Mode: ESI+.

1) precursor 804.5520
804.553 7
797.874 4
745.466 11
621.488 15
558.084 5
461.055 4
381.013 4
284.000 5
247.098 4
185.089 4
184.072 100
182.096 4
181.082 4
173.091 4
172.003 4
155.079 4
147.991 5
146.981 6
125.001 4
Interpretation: C46H79NO8P+; most likely C46H78NO8P as [M+H]+. No structure assigned. Class: Glycerophospholipids. Confidence 0.77. Retention time: 401 s.
Fragment ions: 804.553 C46H79NO8P+ (precursor) | 125.001 C2H6O4P+

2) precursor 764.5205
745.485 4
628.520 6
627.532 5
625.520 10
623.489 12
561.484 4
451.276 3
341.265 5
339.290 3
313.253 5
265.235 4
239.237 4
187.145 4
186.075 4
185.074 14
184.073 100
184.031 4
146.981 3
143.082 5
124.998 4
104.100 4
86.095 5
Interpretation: Ion formula probably C43H75NO8P+. A better scan would help confirm this. Confidence 0.65. Retention time: 473 s.
Fragment ions: 627.532 C41H71O4+ (loss of C2H4NO4P) | 625.520 C41H69O4+ (loss of C2H6NO4P) | 313.253 C22H33O+ | 239.237 C16H31O+

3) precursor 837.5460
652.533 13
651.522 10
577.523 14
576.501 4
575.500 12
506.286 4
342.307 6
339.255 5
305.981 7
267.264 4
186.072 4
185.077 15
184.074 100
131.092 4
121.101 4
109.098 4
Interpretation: Likely the lipid PS 40:6 (C46H78NO10P, [M+H]+). What was isolated is the M+1 isotope of that ion. Confidence 0.79. Retention time: 508 s.

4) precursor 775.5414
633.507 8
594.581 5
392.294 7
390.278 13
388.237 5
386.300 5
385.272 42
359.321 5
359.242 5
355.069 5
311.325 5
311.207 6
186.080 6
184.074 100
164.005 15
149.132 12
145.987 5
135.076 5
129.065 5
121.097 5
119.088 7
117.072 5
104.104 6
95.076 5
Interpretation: Small ions: 149.132 C11H17+, 129.065 C5H9N2O2+. No confident formula. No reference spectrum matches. Retention time: 598 s.

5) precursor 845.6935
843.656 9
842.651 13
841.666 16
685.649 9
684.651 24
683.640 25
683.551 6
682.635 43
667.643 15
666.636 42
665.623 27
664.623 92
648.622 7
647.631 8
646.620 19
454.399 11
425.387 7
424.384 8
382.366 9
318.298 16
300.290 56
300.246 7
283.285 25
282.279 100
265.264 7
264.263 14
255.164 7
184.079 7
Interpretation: Tentatively the lipid HexCer 42:1;O4 (C48H93NO10, [M+H]+). What was isolated is the M+1 isotope of that ion. Confidence 0.64. Retention time: 623 s.

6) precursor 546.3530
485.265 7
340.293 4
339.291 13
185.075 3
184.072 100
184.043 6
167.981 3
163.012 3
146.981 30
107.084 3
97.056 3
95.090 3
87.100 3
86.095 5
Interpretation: C28H53NO7P+; most likely C28H52NO7P as [M+H]+. No structure assigned. Confidence 0.80. Retention time: 802 s.
Fragment ions: 339.291 C21H39O3+ | 86.095 C5H12N+

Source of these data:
Mass spectrometer: maXis
Run type: blank
Method: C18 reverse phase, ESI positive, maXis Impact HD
Title: Antibiotic Mice All Tissue
Keywords: Antibiotics, Bile Acids, Mice tissue
Accession: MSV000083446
